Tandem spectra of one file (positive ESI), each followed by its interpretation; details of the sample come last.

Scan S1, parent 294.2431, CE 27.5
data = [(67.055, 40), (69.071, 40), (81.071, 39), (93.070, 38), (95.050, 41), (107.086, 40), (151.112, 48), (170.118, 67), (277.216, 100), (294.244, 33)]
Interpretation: Tentatively the lipid FA 18:3;O amide (C18H31NO2, [M+H]+).
Peaks:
  294.244 precursor
  277.216 C18H29O2+ (loss of NH3)
  170.118 C9H16NO2+
  151.112 C10H15O+
  107.086 C8H11+
  95.050 C6H7O+
  93.070 C7H9+
  81.071 C6H9+
  69.071 C5H9+
  67.055 C5H7+

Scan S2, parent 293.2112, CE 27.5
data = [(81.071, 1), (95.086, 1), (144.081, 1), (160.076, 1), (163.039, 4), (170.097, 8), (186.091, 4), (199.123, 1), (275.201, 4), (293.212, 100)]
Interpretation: Best ion formula, uncertain: C18H29O3+.

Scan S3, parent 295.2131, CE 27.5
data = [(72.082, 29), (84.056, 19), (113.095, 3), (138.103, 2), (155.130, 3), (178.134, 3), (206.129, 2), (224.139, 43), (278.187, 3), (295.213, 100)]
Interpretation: Best ion formula, uncertain: C15H27N4O2+.
Peaks:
  295.213 precursor
  278.187 C15H24N3O2+ (loss of NH3)
  224.139 C11H18N3O2+ (loss of C4H9N)
  178.134 C10H16N3+
  155.130 C7H15N4+
  84.056 C3H6N3+
  72.082 C4H10N+

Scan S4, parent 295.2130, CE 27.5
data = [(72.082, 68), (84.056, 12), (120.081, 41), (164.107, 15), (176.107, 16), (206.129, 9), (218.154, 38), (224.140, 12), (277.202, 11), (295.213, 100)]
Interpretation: Best ion formula, uncertain: C15H27N4O2+.
Peaks:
  295.213 precursor
  277.202 C15H25N4O+ (loss of H2O)
  224.140 C11H18N3O2+ (loss of C4H9N)
  218.154 C14H20NO+ (loss of CH7N3O)
  206.129 C11H16N3O+ (loss of C4H11NO)
  176.107 C11H14NO+
  164.107 C10H14NO+
  120.081 C8H10N+
  84.056 C3H6N3+
  72.082 C4H10N+

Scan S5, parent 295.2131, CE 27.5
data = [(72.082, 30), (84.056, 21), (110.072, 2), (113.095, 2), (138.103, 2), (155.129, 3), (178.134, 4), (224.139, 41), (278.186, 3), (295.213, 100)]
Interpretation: Best ion formula, uncertain: C15H27N4O2+.
Peaks:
  295.213 precursor
  278.186 C15H24N3O2+ (loss of NH3)
  224.139 C11H18N3O2+ (loss of C4H9N)
  178.134 C10H16N3+
  155.129 C7H15N4+
  138.103 C7H12N3+
  110.072 C5H8N3+
  84.056 C3H6N3+
  72.082 C4H10N+

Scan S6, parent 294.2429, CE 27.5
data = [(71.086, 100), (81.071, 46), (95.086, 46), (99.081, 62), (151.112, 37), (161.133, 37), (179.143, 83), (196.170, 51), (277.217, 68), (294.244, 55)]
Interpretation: Tentatively the lipid FA 18:3;O amide (C18H31NO2, [M+H]+).
Peaks:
  294.244 precursor
  277.217 C18H29O2+ (loss of NH3)
  196.170 C12H22NO+ (loss of C6H10O)
  179.143 C12H19O+
  161.133 C12H17+
  151.112 C10H15O+
  99.081 C6H11O+
  95.086 C7H11+
  81.071 C6H9+
  71.086 C5H11+

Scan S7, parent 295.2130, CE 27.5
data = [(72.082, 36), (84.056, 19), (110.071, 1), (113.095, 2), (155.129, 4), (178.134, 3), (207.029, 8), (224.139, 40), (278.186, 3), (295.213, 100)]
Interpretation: Best ion formula, uncertain: C15H27N4O2+.
Peaks:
  295.213 precursor
  224.139 C11H18N3O2+ (loss of C4H9N)
  178.134 C10H16N3+
  155.129 C7H15N4+
  84.056 C3H6N3+
  72.082 C4H10N+

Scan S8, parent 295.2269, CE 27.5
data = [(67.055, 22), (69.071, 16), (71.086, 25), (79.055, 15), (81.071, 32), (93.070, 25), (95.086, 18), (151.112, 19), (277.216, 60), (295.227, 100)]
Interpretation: Tentatively the lipid FA 18:3;O (C18H30O3, [M+H]+).
Peaks:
  295.227 precursor
  277.216 C18H29O2+ (loss of H2O)
  151.112 C10H15O+
  95.086 C7H11+
  93.070 C7H9+
  81.071 C6H9+
  79.055 C6H7+
  71.086 C5H11+
  69.071 C5H9+
  67.055 C5H7+

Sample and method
Source given for the study: Selaginella moellendorffii
Instrument: Q Exactive
Dataset: Reference metabolome of Selaginella moellendorffii, several tissues, redundant spectra removed
